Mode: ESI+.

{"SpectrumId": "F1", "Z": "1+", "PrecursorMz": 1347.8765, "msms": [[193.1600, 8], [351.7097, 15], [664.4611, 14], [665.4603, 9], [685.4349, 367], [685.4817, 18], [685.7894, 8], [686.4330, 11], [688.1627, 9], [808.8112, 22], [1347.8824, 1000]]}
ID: Composition C84H126NaO8P2+; not identified further. This ion alone may not settle the call. Observed at 7.5 min.

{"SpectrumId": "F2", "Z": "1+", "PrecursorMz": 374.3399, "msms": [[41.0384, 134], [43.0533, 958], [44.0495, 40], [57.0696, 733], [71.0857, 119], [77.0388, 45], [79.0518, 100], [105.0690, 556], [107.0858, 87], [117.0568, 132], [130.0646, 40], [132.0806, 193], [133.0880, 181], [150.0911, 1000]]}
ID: C25H44NO+; most likely C25H43NO as [M+H]+. No structure assigned. Confidence 0.75. Observed at 6.9 min.
Fragment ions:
  150.0911 = C9H12NO+
  132.0806 = C9H10N+
  130.0646 = C9H8N+
  117.0568 = C8H7N+•
  107.0858 = C8H11+
  105.0690 = C8H9+
  77.0388 = C6H5+
  71.0857 = C5H11+
  57.0696 = C4H9+
  43.0533 = C3H7+
  41.0384 = C3H5+

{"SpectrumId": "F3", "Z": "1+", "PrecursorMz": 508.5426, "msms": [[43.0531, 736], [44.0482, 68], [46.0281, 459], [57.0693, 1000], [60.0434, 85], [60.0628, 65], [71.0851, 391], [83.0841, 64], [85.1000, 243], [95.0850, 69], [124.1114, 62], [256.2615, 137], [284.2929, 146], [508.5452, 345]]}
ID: C34H70NO+; most likely C34H69NO as [M+H]+. No structure assigned. Confidence 0.81. Observed at 8.4 min.
Fragment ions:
  508.5452 = C34H70NO+ (precursor)
  284.2929 = C18H38NO+
  256.2615 = C16H34NO+
  124.1114 = C8H14N+
  95.0850 = C7H11+
  85.1000 = C6H13+
  71.0851 = C5H11+
  60.0434 = C2H6NO+
  57.0693 = C4H9+
  46.0281 = CH4NO+
  43.0531 = C3H7+

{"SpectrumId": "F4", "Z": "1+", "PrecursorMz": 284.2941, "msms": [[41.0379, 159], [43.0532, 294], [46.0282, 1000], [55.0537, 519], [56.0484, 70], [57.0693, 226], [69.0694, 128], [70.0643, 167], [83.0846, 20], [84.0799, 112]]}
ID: Tentative composition C18H38NO+. This scan alone may not settle the call. Confidence 0.90. Observed at 6.8 min.
Candidates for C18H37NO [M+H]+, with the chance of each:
  0.30 Dodecanamide, N-hexyl-, CCCCCCCCCCCC(=O)NCCCCCC
  0.03 N-hexadecylacetamide, CCCCCCCCCCCCCCCCNC(C)=O
  0.67 none of these
Fragment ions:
  84.0799 = C5H10N+
  70.0643 = C4H8N+
  69.0694 = C5H9+
  57.0693 = C4H9+
  56.0484 = C3H6N+
  55.0537 = C4H7+
  46.0282 = CH4NO+
  43.0532 = C3H7+
  41.0379 = C3H5+

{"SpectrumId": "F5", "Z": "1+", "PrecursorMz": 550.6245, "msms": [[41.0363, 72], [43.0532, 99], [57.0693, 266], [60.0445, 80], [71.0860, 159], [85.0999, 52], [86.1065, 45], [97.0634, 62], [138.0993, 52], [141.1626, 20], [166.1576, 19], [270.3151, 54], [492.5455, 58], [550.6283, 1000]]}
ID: Tentative composition C38H80N+. Class: Organonitrogen compounds. Confidence 0.70. Observed at 8.4 min.
Fragment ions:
  550.6283 = C38H80N+ (precursor)
  270.3151 = C18H40N+
  141.1626 = C10H21+
  71.0860 = C5H11+
  57.0693 = C4H9+
  43.0532 = C3H7+

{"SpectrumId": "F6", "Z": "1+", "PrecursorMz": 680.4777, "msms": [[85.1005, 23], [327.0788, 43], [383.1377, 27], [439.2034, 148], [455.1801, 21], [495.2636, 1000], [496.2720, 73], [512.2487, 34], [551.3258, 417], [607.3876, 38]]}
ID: [M+NH4]+ of C42H63O4P; a weak lead is Tris(2,4-di-tert-butylphenyl)phosphate, CC(C)(C)c1ccc(OP(=O)(Oc2ccc(C(C)(C)C)cc2C(C)(C)C)Oc2ccc(C(C)(C)C)cc2C(C)(C)C)c(C(C)(C)C)c1 or something close to it. Confidence 0.61. Observed at 7.5 min.
Candidates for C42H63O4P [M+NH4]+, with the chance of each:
  0.46 Tris(2,4-di-tert-butylphenyl)phosphate, CC(C)(C)c1ccc(OP(=O)(Oc2ccc(C(C)(C)C)cc2C(C)(C)C)Oc2ccc(C(C)(C)C)cc2C(C)(C)C)c(C(C)(C)C)c1
  0.03 tris(3,5-ditert-butylphenyl) phosphate, CC(C)(C)c1cc(OP(=O)(Oc2cc(C(C)(C)C)cc(C(C)(C)C)c2)Oc2cc(C(C)(C)C)cc(C(C)(C)C)c2)cc(C(C)(C)C)c1
  0.51 none of these
Fragment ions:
  551.3258 = C34H48O4P+
  495.2636 = C30H40O4P+
  439.2034 = C26H32O4P+

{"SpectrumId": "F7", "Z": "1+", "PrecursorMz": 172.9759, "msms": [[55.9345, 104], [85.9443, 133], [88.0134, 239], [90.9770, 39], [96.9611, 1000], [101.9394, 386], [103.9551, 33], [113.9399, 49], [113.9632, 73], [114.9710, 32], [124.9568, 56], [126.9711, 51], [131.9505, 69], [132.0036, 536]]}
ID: Reads as inorganic or metal-containing ion. Confidence 0.80. Observed at 9.9 min.

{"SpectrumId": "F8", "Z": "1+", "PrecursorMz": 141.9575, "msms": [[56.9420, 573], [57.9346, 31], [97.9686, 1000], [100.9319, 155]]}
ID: Reads as inorganic or metal-containing ion. Confidence 0.80. Observed at 9.5 min.

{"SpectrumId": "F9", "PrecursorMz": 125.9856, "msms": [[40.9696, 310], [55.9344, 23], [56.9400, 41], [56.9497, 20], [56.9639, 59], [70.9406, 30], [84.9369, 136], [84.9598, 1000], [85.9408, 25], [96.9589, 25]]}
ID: Reads as inorganic or metal-containing ion. Confidence 0.80. Observed at 9.6 min.

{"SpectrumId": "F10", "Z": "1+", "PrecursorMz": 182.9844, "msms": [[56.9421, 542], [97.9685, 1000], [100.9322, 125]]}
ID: Reads as iron adduct ion (FeC5H7N2O2+). Confidence 0.81. Observed at 9.5 min.

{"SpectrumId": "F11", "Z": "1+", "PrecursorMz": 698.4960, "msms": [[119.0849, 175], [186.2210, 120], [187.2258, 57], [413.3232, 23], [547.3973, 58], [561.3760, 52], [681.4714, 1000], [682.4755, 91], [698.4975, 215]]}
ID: Tentative composition C42H68NO7+. Confidence 0.58. Observed at 7.3 min.
Candidates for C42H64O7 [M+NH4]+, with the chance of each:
  0.14 CCCCCCCCCCCCCCCCCC(=O)OCC(O)C1OC(c2ccc(C)c(C)c2)OC2COC(c3ccc(C)c(C)c3)OC21
  0.86 none of these
Fragment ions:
  698.4975 = C42H68NO7+ (precursor)
  681.4714 = C42H65O7+ (NH3 lost)
  561.3760 = C33H53O7+
  547.3973 = C33H55O6+
  186.2210 = C12H28N+
  119.0849 = C9H11+

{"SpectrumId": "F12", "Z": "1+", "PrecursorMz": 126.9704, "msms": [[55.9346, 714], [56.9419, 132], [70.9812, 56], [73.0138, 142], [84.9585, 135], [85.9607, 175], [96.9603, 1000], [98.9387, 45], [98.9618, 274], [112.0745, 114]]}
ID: Reads as inorganic or metal-containing ion. Confidence 0.80. Observed at 9.7 min.

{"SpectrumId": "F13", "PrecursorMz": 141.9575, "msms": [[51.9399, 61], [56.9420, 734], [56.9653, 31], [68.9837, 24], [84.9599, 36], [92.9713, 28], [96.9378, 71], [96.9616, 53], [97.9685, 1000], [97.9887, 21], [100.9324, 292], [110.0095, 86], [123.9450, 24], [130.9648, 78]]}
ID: Reads as inorganic or metal-containing ion. Confidence 0.80. Observed at 9.8 min.

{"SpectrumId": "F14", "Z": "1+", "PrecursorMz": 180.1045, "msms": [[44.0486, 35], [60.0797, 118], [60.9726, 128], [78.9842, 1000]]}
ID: Tentative composition C7H18NO2S+. This scan alone may not settle the call. Confidence 0.76. Observed at 9.4 min.
Fragment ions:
  78.9842 = CH3O2S+
  60.0797 = C3H10N+

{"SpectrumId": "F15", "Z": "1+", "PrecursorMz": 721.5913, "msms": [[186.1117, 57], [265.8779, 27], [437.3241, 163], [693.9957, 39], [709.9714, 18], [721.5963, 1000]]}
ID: C42H82NaO7+; most likely C42H82O7 as [M+Na]+. No structure assigned. This ion alone may not settle the call. Confidence 0.80. Observed at 7.8 min.
Fragment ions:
  721.5963 = C42H82NaO7+ (precursor)
  437.3241 = C24H46NaO5+

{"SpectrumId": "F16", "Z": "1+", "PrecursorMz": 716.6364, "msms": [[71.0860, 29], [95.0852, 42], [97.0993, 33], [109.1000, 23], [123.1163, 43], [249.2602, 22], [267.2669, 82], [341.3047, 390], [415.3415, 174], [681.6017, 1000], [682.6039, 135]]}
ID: [M+NH4]+ of C42H82O7; a weak lead is CCCCCCCCCCCCCCCCCC(=O)OCC(O)COCC(CO)OC(=O)CCCCCCCCCCCCCCCCC or something close to it. Class: Glycerolipids. Confidence 0.52. Observed at 7.7 min.
Candidates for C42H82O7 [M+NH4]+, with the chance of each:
  0.12 CCCCCCCCCCCCCCCCCC(=O)OCC(O)COCC(O)COC(=O)CCCCCCCCCCCCCCCCC
  0.07 CCCCCCCCCCCCCCCCCC(=O)OCC(COCC(O)CO)OC(=O)CCCCCCCCCCCCCCCCC
  0.06 CCCCCCCCCCCCCCCCCC(=O)OC(CO)COCC(CO)OC(=O)CCCCCCCCCCCCCCCCC
  0.04 CCCCCCCCCCCCCCCCCC(=O)OCC(O)COCC(CO)OC(=O)CCCCCCCCCCCCCCCCC
  0.03 CCCCCCCCCCCCCCCCCC(=O)OCC(COC(=O)CCCCCCCCCCCCCCCCC)OCC(O)CO (in silico)
  0.68 none of these
Fragment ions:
  681.6017 = C42H81O6+ (H2O + NH3 lost)
  415.3415 = C24H47O5+
  341.3047 = C21H41O3+
  267.2669 = C18H35O+
  123.1163 = C9H15+
  95.0852 = C7H11+

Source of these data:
Organism: Phaeobacter piscinae
Acquired on: 6540 Q-TOF LC/MS
Genotype: wild type
Genome: PRJNA266107
Time: 72 h
Strain: S26
Dataset: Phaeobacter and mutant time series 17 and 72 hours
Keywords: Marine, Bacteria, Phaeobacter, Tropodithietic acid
